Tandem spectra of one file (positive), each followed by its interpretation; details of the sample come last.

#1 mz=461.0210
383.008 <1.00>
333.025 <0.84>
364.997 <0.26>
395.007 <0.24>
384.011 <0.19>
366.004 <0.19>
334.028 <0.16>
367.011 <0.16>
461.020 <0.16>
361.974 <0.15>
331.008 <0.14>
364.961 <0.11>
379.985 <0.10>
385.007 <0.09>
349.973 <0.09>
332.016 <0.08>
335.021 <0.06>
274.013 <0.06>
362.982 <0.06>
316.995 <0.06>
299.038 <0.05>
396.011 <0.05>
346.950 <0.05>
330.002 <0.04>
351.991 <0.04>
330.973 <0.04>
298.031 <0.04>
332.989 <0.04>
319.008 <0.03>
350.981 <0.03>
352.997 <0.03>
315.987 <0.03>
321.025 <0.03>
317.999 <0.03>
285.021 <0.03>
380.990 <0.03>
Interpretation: Formula candidates: C18H13N4O7S2+ 0.09. Observed at 8.9 min.

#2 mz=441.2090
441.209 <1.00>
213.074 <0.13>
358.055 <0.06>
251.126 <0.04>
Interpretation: C20H34NaO9+; most likely C20H34O9 as [M+Na]+. No structure assigned. A better scan would help confirm this. Observed at 9.3 min.

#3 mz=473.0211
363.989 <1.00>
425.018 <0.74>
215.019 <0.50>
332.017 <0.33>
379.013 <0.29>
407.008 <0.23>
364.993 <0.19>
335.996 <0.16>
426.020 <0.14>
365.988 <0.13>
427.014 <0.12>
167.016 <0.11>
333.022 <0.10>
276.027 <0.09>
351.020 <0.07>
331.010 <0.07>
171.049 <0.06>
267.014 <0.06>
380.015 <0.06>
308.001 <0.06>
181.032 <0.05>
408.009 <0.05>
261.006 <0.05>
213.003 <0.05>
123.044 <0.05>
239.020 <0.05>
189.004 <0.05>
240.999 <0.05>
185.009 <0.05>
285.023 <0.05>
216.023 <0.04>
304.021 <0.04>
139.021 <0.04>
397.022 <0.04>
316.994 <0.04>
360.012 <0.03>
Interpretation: Probably not a sample metabolite as such: iron adduct ion, FeC14H20NO12Na+. Observed at 9.4 min.

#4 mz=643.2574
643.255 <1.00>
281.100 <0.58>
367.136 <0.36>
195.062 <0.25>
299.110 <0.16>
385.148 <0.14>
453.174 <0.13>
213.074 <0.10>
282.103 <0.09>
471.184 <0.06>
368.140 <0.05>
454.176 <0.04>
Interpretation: Likely CC(O)CC(=O)OC(C)CC(=O)OC(C)CC(=O)OC(C)CC(=O)OC(C)CC(=O)OC(C)CC(=O)OC(C)CC(=O)O (C28H44O15, [M+Na]+). Observed at 9.0 min.
Chance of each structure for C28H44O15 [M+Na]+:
80% CC(O)CC(=O)OC(C)CC(=O)OC(C)CC(=O)OC(C)CC(=O)OC(C)CC(=O)OC(C)CC(=O)OC(C)CC(=O)O
20% other
Assigned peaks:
195.062 C8H12NaO4+
643.255 C28H44NaO15+ precursor

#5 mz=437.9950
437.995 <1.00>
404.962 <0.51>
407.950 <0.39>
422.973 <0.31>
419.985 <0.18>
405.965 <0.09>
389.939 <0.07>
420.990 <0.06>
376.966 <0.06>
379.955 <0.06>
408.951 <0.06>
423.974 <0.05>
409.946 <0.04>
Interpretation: Reads as inorganic or metal-containing ion. Observed at 9.1 min.

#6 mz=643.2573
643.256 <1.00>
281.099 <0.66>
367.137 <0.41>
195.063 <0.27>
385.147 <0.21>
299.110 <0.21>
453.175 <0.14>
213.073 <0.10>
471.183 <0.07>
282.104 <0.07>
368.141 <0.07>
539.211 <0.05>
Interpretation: Likely CC(O)CC(=O)OC(C)CC(=O)OC(C)CC(=O)OC(C)CC(=O)OC(C)CC(=O)OC(C)CC(=O)OC(C)CC(=O)O (C28H44O15, [M+Na]+). Class: Carboxylic acids and derivatives. Observed at 9.1 min.
Chance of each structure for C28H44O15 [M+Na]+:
80% CC(O)CC(=O)OC(C)CC(=O)OC(C)CC(=O)OC(C)CC(=O)OC(C)CC(=O)OC(C)CC(=O)OC(C)CC(=O)O
20% other
Assigned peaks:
213.073 C8H14NaO5+
643.256 C28H44NaO15+ precursor

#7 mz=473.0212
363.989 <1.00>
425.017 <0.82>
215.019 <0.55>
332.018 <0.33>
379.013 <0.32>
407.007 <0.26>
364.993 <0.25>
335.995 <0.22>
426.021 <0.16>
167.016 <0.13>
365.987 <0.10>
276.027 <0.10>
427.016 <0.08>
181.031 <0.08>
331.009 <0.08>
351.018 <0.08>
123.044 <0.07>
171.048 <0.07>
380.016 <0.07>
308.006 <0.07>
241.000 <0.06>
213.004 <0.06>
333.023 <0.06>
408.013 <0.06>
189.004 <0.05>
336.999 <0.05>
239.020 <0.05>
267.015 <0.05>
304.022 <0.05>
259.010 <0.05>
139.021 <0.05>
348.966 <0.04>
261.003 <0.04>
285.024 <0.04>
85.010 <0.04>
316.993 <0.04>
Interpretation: Probably not a sample metabolite as such: iron adduct ion, FeC14H20NO12Na+. Observed at 9.4 min.

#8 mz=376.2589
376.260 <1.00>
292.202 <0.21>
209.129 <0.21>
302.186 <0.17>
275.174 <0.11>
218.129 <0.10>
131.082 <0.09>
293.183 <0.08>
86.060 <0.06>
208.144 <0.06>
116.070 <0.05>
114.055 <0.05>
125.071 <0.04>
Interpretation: Tentatively CC(C)(C)C(=O)Nc1cc(NC(=O)C(C)(C)C)cc(NC(=O)C(C)(C)C)c1 (C21H33N3O3, [M+H]+). Observed at 9.3 min.
Chance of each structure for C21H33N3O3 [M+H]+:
68% CC(C)(C)C(=O)Nc1cc(NC(=O)C(C)(C)C)cc(NC(=O)C(C)(C)C)c1
32% other
Assigned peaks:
86.060 C4H8NO+
114.055 C5H8NO2+
116.070 C5H10NO2+
125.071 C6H9N2O+
131.082 C5H11N2O2+
208.144 C11H18N3O+
209.129 C11H17N2O2+
218.129 C12H16N3O+
275.174 C16H23N2O2+
292.202 C16H26N3O2+ (loss of C5H8O)
293.183 C16H25N2O3+ (loss of C5H9N)
302.186 C17H24N3O2+ (loss of C4H10O)
376.260 C21H34N3O3+ precursor

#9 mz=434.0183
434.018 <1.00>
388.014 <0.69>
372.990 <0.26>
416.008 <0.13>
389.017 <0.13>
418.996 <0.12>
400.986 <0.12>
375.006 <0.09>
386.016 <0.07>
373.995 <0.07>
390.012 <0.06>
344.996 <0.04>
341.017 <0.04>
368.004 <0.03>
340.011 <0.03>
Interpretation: Precursor loses H2O to 416.008, CH2O2 to 388.014, CH4S to 386.016. Observed at 8.6 min.

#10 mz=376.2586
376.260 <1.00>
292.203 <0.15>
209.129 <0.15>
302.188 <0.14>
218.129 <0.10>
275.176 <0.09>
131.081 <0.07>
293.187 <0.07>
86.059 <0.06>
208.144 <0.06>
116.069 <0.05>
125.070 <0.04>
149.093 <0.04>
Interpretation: Tentatively CC(C)(C)C(=O)Nc1cc(NC(=O)C(C)(C)C)cc(NC(=O)C(C)(C)C)c1 (C21H33N3O3, [M+H]+). Observed at 9.3 min.
Chance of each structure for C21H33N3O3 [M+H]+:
68% CC(C)(C)C(=O)Nc1cc(NC(=O)C(C)(C)C)cc(NC(=O)C(C)(C)C)c1
32% other
Assigned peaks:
86.059 C4H8NO+
116.069 C5H10NO2+
125.070 C6H9N2O+
131.081 C5H11N2O2+
149.093 C5H13N2O3+
208.144 C11H18N3O+
275.176 C16H23N2O2+
376.260 C21H34N3O3+ precursor

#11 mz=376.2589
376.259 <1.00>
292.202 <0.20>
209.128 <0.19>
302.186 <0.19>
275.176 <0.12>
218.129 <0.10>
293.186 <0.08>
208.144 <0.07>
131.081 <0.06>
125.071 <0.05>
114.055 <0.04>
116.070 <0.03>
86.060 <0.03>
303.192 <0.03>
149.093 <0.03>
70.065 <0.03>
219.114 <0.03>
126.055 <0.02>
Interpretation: Tentatively CC(C)(C)C(=O)Nc1cc(NC(=O)C(C)(C)C)cc(NC(=O)C(C)(C)C)c1 (C21H33N3O3, [M+H]+). Observed at 9.3 min.
Chance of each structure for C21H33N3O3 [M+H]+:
69% CC(C)(C)C(=O)Nc1cc(NC(=O)C(C)(C)C)cc(NC(=O)C(C)(C)C)c1
31% other
Assigned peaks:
70.065 C4H8N+
86.060 C4H8NO+
114.055 C5H8NO2+
116.070 C5H10NO2+
125.071 C6H9N2O+
126.055 C6H8NO2+
131.081 C5H11N2O2+
149.093 C5H13N2O3+
208.144 C11H18N3O+
209.128 C11H17N2O2+
218.129 C12H16N3O+
275.176 C16H23N2O2+
292.202 C16H26N3O2+ (loss of C5H8O)
293.186 C16H25N2O3+ (loss of C5H9N)
302.186 C17H24N3O2+ (loss of C4H10O)
376.259 C21H34N3O3+ precursor

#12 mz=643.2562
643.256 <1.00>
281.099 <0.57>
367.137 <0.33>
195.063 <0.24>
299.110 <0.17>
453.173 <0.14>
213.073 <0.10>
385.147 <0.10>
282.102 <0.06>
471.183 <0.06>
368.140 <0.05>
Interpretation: Likely CC(O)CC(=O)OC(C)CC(=O)OC(C)CC(=O)OC(C)CC(=O)OC(C)CC(=O)OC(C)CC(=O)OC(C)CC(=O)O (C28H44O15, [M+Na]+). Class: Carboxylic acids and derivatives. Observed at 9.0 min.
Chance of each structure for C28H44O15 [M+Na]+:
80% CC(O)CC(=O)OC(C)CC(=O)OC(C)CC(=O)OC(C)CC(=O)OC(C)CC(=O)OC(C)CC(=O)OC(C)CC(=O)O
20% other
Assigned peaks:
195.063 C8H12NaO4+
213.073 C8H14NaO5+
643.256 C28H44NaO15+ precursor

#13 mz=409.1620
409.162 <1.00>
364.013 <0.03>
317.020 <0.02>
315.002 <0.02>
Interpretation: Composition C22H26NaO6+; not identified further. This ion alone may not settle the call. Observed at 9.1 min.

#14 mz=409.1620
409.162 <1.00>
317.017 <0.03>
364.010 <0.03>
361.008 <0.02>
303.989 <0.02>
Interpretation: Tentative composition C22H26NaO6+. This ion alone may not settle the call. Observed at 9.2 min.

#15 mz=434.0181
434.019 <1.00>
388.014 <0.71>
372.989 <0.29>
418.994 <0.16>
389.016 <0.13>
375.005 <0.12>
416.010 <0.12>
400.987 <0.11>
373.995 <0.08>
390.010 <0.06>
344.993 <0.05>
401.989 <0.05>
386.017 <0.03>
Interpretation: Precursor loses H2O to 416.010, CH2O2 to 388.014. Observed at 8.6 min.

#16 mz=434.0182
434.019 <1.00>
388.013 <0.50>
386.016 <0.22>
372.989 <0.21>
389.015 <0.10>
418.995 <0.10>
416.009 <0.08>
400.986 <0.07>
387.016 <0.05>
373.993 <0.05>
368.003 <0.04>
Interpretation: Precursor loses H2O to 416.009, CH2O2 to 388.013, CH4S to 386.016. Observed at 8.9 min.

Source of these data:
Organism: Burkholderia cenocepacia
Mass spectrometer: impact II
Preparation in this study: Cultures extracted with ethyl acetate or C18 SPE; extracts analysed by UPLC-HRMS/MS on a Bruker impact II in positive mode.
Extract: ethyl acetate
Genotype: hmgA mutant (pyomelanin-producing)
Method: positive mode, impact II
Strain: K56-2
Medium: M9 minimal medium
Title: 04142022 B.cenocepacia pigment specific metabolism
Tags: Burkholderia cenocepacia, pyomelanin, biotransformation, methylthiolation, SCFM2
